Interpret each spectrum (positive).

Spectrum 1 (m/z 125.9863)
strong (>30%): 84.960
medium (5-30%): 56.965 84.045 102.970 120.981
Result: Probably not a sample metabolite as such: calcium adduct ion, CaC3H4NO2+. Retention time: 247 s.

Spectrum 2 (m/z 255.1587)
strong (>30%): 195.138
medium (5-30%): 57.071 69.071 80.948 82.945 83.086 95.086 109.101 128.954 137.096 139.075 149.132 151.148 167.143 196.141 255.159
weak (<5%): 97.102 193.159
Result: Likely formula C14H22O4 ([M+H]+, ion C14H23O4+). Retention time: 252 s.
Assigned peaks: 57.071 C4H9+; 69.071 C5H9+; 83.086 C6H11+; 95.086 C7H11+; 97.102 C7H13+; 109.101 C8H13+; 137.096 C9H13O+; 139.075 C8H11O2+; 149.132 C11H17+; 151.148 C11H19+; 167.143 C11H19O+; 193.159 C13H21O+; 195.138 C12H19O2+; 255.159 C14H23O4+ (precursor)

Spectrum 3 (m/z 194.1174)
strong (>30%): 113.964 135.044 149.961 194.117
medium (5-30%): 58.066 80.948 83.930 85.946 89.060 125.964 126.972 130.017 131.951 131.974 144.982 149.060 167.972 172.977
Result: The ion is C11H16NO2+. A better scan would help confirm this. Some main peaks are unassigned, so the spectrum may be mixed. Retention time: 253 s.

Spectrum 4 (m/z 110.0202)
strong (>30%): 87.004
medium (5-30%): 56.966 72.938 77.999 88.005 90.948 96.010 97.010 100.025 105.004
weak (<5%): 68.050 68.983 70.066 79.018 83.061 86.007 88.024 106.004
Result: Probably not a sample metabolite as such: magnesium adduct ion, MgC2H4N3O+. Retention time: 231 s.

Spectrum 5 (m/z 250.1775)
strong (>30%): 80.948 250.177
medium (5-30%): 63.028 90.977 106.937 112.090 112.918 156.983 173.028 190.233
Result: The ion is C13H25NNaO2+. Another ion of the same compound would help confirm this. Retention time: 236 s.

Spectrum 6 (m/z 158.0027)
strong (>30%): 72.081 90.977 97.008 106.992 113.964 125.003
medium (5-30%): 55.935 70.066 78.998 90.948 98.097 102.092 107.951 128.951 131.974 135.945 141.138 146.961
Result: Formula: undetermined. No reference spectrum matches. Retention time: 235 s.

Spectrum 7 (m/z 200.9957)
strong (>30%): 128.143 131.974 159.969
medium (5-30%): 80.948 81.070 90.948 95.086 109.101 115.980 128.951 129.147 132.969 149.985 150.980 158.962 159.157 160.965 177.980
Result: Likely inorganic or metal-containing ion. Retention time: 246 s.

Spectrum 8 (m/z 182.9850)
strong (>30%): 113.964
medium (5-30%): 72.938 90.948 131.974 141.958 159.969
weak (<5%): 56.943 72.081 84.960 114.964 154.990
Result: Likely inorganic or metal-containing ion. Retention time: 256 s.

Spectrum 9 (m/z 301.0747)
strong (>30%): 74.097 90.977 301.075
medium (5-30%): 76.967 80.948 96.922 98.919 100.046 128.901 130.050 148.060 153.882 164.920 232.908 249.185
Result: The ion is C18H15NaOP+. Another ion of the same compound would help confirm this. Some main peaks are unassigned, so the spectrum may be mixed. Retention time: 251 s.

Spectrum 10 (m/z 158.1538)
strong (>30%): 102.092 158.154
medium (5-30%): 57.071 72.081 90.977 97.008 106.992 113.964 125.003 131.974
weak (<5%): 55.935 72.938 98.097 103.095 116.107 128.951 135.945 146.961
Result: The ion is C9H20NO+. Retention time: 243 s.

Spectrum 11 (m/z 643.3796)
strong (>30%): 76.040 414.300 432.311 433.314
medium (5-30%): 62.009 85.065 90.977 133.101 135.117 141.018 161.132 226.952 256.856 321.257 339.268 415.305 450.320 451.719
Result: [M+NH4]+ of C32H51NO11; a weak lead is Glycochenodeoxycholic acid 3-glucuronide, CC(CCC(=O)NCC(=O)O)C1CCC2C3C(O)CC4CC(OC5OC(C(=O)O)C(O)C(O)C5O)CCC4(C)C3CCC12C or something close to it. Class: Steroids and steroid derivatives. Retention time: 235 s.
Assigned peaks: 76.040 C2H6NO2+; 85.065 C5H9O+; 133.101 C10H13+; 135.117 C10H15+; 141.018 C6H5O4+; 161.132 C12H17+; 321.257 C24H33+; 339.268 C24H35O+; 414.300 C26H40NO3+; 432.311 C26H42NO4+
Possible structures for C32H51NO11 [M+NH4]+ (probability): Glycochenodeoxycholic acid 3-glucuronide, CC(CCC(=O)NCC(=O)O)C1CCC2C3C(O)CC4CC(OC5OC(C(=O)O)C(O)C(O)C5O)CCC4(C)C3CCC12C, p=0.33; not listed, p=0.67

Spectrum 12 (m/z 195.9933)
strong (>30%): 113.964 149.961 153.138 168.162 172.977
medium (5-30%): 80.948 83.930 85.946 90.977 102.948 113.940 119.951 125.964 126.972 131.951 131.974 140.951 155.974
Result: Likely inorganic or metal-containing ion. Retention time: 255 s.

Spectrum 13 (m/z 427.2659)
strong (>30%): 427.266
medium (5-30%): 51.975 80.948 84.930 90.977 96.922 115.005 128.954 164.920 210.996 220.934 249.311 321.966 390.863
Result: The ion is C21H40NaO7+. Another ion of the same compound would help confirm this. Retention time: 245 s.

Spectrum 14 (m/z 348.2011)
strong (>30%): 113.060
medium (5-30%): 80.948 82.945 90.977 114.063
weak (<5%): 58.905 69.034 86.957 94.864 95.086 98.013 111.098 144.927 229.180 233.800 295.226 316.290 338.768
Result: [M+NH4]+ of C16H26O7; best candidate, uncertain: Tetraethylene glycol dimethacrylate, C=C(C)C(=O)OCCOCCOCCOCCOC(=O)C(=C)C. Retention time: 257 s.
Assigned peaks: 113.060 C6H9O2+
Possible structures for C16H26O7 [M+NH4]+ (probability): Tetraethylene glycol dimethacrylate, C=C(C)C(=O)OCCOCCOCCOCCOC(=O)C(=C)C, p=0.65; not listed, p=0.35

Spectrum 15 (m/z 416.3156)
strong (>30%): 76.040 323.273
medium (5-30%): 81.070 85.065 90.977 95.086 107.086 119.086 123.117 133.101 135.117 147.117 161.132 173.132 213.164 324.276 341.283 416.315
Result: Likely Glycolithocholic acid, CC(CCC(=O)NCC(=O)O)C1CCC2C3CCC4CC(O)CCC4(C)C3CCC12C or a close isomer (C26H43NO4, [M+H-H2O]+). Class: Steroids and steroid derivatives. Retention time: 252 s.
Assigned peaks: 76.040 C2H6NO2+; 81.070 C6H9+; 85.065 C5H9O+; 95.086 C7H11+; 107.086 C8H11+; 119.086 C9H11+; 123.117 C9H15+; 133.101 C10H13+; 135.117 C10H15+; 147.117 C11H15+; 161.132 C12H17+; 173.132 C13H17+; 213.164 C16H21+; 323.273 C24H35+; 341.283 C24H37O+; 416.315 C26H42NO3+ (precursor)
Possible structures (probability): Glycolithocholic acid, CC(CCC(=O)NCC(=O)O)C1CCC2C3CCC4CC(O)CCC4(C)C3CCC12C as [M+H-H2O]+, p=0.49; CC(CCC(=O)NCC(=O)O)C1CCC2C3CCC4CC=CCC4(C)C3CCC12C as [M+H]+ (in silico), p=0.03; not listed, p=0.48

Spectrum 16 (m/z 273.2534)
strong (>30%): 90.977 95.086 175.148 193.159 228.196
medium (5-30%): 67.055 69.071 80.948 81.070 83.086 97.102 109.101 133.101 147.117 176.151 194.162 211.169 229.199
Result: Losses from the precursor: C2H7N to 228.196. Low-mass fragments fit 97.102 C7H13+, 83.086 C6H11+. Formula candidates: C15H33N2O2+ (50% of fragment height). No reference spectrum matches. Retention time: 245 s.

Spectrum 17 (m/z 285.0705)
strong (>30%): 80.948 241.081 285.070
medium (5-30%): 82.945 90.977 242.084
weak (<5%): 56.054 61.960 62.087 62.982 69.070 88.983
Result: Likely inorganic or metal-containing ion. A better scan would help confirm this. Retention time: 234 s.

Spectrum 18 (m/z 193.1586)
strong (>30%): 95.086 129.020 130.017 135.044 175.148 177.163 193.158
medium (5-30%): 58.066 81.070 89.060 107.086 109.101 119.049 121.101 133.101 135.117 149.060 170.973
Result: The ion is C13H21O+. Possibly formed in the source. Some main peaks are unassigned, so the spectrum may be mixed. Retention time: 242 s.

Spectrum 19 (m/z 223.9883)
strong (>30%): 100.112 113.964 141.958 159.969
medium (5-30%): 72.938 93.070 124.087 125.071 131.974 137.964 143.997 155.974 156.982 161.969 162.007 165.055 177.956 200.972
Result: Likely inorganic or metal-containing ion. Retention time: 253 s.

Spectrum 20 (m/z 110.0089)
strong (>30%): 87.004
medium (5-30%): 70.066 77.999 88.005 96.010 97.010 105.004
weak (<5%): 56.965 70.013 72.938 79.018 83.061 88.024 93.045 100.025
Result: Probably not a sample metabolite as such: magnesium adduct ion, MgC3H4NO2+. Retention time: 240 s.

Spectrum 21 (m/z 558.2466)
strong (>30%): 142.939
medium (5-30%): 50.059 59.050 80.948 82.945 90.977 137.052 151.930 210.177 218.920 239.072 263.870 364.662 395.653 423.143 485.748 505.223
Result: Best ion formula, uncertain: C27H45NO5PS2+. Retention time: 252 s.
Assigned peaks: 59.050 C3H7O+; 423.143 C18H32O5PS2+

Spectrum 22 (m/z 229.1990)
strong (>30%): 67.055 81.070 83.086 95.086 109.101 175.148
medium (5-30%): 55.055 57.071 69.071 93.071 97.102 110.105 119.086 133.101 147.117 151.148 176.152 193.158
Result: The ion is C13H26NO2+. The selected precursor is its M+1 isotope peak. Retention time: 255 s.

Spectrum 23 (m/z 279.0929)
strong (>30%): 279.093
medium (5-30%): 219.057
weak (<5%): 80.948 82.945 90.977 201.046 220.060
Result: Best ion formula, uncertain: C18H16OP+. Retention time: 249 s.

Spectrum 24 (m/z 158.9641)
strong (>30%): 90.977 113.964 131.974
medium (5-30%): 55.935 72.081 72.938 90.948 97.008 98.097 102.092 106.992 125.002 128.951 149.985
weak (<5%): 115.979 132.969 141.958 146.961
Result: Likely inorganic or metal-containing ion. Retention time: 258 s.

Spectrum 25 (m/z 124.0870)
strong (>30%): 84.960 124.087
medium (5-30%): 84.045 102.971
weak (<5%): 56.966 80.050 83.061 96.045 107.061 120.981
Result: Best ion formula, uncertain: C6H10N3+. This spectrum alone may not be enough to confirm it. Retention time: 245 s.

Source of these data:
Organism: Homo sapiens
Acquired on: Q Exactive
This injection: material: blood plasma
Project: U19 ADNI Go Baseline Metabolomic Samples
